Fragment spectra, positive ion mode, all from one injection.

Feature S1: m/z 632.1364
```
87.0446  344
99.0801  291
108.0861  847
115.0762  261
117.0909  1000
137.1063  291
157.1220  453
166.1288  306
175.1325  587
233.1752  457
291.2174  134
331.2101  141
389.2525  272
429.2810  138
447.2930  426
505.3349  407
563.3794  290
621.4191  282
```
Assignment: Low-mass fragments fit 115.0762 C6H11O2+, 87.0446 C4H7O2+. It comes off at 662 s.

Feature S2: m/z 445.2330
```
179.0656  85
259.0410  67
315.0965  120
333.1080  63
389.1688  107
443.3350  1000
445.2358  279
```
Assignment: Ion formula probably C20H39NaO7P+. Another ion of the same compound would help confirm this. Much of the strong signal is not assigned to this ion. It comes off at 662 s.

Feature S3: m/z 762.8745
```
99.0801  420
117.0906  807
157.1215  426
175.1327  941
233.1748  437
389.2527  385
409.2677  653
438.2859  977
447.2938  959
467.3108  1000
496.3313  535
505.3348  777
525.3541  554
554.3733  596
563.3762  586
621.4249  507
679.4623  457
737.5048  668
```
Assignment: No confident match or formula. It comes off at 665 s.

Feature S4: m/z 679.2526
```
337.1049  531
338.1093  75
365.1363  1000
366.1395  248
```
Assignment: Formula candidates: C35H39N2O12+, score 0.09. It comes off at 668 s.

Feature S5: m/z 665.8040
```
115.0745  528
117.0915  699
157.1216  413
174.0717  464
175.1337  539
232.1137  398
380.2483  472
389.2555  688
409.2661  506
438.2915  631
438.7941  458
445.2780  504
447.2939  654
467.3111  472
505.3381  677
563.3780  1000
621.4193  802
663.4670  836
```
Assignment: Low-mass fragments fit 117.0915 C6H13O2+. It comes off at 669 s.

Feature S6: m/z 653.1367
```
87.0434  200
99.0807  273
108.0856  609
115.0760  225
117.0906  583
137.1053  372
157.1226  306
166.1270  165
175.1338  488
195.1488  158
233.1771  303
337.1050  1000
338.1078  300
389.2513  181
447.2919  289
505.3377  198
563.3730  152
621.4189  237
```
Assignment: Low-mass fragments fit 115.0760 C6H11O2+, 99.0807 C6H11O+, 87.0434 C4H7O2+. It comes off at 677 s.

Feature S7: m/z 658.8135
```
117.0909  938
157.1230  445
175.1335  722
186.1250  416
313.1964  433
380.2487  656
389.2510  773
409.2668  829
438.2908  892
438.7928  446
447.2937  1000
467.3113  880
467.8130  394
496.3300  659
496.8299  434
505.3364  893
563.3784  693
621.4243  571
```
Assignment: Low-mass fragments fit 157.1230 C9H17O2+. It comes off at 677 s.

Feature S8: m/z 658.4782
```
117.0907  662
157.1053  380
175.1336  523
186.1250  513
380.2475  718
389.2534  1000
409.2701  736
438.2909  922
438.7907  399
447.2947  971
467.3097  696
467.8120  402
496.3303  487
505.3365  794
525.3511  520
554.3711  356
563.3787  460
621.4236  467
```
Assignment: No annotation. It comes off at 678 s.

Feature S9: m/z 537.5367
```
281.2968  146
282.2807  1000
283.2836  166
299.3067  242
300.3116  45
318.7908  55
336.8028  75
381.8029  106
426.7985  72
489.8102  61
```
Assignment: [M+H]+ of C34H68N2O2; a weak lead is N-[2-(hexadecanoylamino)ethyl]hexadecanamide, CCCCCCCCCCCCCCCC(=O)NCCNC(=O)CCCCCCCCCCCCCCC or something close to it. Class: Fatty Acyls. It comes off at 680 s.
Peaks: 299.3067 C18H39N2O+ | 282.2807 C18H36NO+ | 281.2968 C18H37N2+
Candidates for C34H68N2O2 [M+H]+, with the chance of each: N-[2-(hexadecanoylamino)ethyl]hexadecanamide, CCCCCCCCCCCCCCCC(=O)NCCNC(=O)CCCCCCCCCCCCCCC 0.66 | something else 0.34

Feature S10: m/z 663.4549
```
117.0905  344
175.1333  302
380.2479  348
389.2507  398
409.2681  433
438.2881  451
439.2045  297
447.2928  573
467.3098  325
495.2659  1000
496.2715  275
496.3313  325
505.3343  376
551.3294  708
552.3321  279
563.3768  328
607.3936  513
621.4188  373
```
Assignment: The ion is C42H64O4P+. A better scan would help confirm this. It comes off at 683 s.

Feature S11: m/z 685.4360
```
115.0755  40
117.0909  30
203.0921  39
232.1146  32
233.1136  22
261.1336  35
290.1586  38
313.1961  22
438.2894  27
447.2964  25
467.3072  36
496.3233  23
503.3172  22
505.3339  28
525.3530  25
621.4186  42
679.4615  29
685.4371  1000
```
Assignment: The ion is C42H63NaO4P+. Another ion of the same compound would help confirm this. It comes off at 683 s.

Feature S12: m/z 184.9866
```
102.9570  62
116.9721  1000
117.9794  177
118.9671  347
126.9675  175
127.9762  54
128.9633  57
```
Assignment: Reads as inorganic or metal-containing ion. It comes off at 684 s.

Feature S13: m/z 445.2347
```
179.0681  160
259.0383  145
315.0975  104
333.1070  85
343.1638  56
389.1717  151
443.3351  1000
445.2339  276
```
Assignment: Ion formula probably C20H39NaO7P+. Much of the strong signal is not assigned to this ion. It comes off at 693 s.

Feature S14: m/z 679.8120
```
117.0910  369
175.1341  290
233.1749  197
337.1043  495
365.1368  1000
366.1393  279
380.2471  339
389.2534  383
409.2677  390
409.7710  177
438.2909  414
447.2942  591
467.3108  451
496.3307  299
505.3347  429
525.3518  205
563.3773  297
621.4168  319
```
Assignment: Not annotated. It comes off at 699 s.

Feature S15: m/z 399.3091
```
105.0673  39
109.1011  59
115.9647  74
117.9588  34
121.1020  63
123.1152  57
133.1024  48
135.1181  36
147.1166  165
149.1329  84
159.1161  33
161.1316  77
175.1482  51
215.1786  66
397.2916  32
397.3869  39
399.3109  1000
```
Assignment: Low-mass fragments fit 149.1329 C11H17+, 147.1166 C11H15+, 121.1020 C9H13+, 109.1011 C8H13+. It comes off at 706 s.

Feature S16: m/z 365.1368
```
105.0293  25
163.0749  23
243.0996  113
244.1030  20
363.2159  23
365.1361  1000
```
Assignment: C20H22NaO5+; most likely C20H22O5 as [M+Na]+. No structure assigned. It comes off at 720 s.
Peaks: 365.1361 precursor | 243.0996 C13H16NaO3+ | 163.0749 C10H11O2+
Candidates for C20H22O5 [M+Na]+, with the chance of each: Di(propylene glycol) dibenzoate, CC(COCC(C)OC(=O)c1ccccc1)OC(=O)c1ccccc1 0.42 | 3-(2-benzoyloxypropoxy)propyl benzoate, CC(COCCCOC(=O)c1ccccc1)OC(=O)c1ccccc1 0.05 | 2-(2-benzoyloxypropoxy)propyl benzoate, CC(COC(=O)c1ccccc1)OCC(C)OC(=O)c1ccccc1 0.05 | something else 0.48

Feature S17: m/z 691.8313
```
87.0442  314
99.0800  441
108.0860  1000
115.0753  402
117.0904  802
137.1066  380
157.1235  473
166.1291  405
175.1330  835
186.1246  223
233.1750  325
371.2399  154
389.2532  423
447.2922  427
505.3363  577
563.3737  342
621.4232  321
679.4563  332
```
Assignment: Low-mass fragments fit 157.1235 C9H17O2+, 137.1066 C8H13N2+, 87.0442 C4H7O2+. It comes off at 722 s.

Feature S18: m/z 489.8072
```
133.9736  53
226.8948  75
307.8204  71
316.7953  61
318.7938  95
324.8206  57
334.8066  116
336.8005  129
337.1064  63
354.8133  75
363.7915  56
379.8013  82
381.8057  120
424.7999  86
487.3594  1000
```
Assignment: Reads as inorganic or metal-containing ion. It comes off at 723 s.

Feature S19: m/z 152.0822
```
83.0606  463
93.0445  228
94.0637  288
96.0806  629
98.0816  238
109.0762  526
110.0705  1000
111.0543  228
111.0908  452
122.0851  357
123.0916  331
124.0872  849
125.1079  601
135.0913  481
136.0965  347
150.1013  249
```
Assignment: C7H10N3O+; most likely C7H9N3O as [M+H]+. No structure assigned. It comes off at 727 s.
Peaks: 124.0872 C6H10N3+ | 110.0705 C5H8N3+ | 109.0762 C6H9N2+ | 96.0806 C6H10N+ | 93.0445 C5H5N2+ | 83.0606 C4H7N2+
Candidates for C7H11N3O2 [M+H-H2O]+, with the chance of each: 1-Methyl-L-histidine, Cn1cnc(CC(N)C(=O)O)c1 0.17 | something else 0.83

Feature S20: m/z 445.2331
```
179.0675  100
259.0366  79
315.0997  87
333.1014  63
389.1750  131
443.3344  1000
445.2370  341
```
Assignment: The ion is C20H39NaO7P+. Another ion of the same compound would help confirm this. Much of the strong signal is not assigned to this ion. It comes off at 728 s.

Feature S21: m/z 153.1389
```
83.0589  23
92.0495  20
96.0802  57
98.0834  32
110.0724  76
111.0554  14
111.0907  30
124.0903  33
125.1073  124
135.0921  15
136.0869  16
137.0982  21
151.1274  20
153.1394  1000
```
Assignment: The ion is C9H17N2+. It comes off at 729 s.

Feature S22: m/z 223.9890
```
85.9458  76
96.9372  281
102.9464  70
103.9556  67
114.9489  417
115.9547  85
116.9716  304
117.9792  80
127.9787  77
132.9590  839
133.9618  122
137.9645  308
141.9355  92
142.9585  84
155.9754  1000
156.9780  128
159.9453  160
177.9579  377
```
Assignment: Reads as inorganic or metal-containing ion. It comes off at 729 s.

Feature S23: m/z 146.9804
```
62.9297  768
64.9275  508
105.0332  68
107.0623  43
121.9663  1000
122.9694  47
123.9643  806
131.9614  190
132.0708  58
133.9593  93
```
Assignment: Reads as inorganic or metal-containing ion. It comes off at 732 s.

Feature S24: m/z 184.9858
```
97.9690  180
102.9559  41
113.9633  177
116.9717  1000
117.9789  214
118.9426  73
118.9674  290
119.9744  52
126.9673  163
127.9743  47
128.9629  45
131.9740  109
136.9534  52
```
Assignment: Reads as inorganic or metal-containing ion. It comes off at 734 s.

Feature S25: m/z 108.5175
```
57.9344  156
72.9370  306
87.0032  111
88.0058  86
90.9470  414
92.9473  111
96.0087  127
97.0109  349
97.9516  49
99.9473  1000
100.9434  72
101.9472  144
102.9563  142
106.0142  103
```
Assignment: Reads as inorganic or metal-containing ion. A better scan would help confirm this. It comes off at 734 s.

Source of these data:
Sample origin: Homo sapiens
MS platform: maXis
Preparation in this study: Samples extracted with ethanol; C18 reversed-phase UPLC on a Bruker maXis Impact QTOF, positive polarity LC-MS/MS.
Clinical group: healthy late preterm infant
Material: oral cavity swab
Method: C18 RP-UPLC maXis Impact positive mode
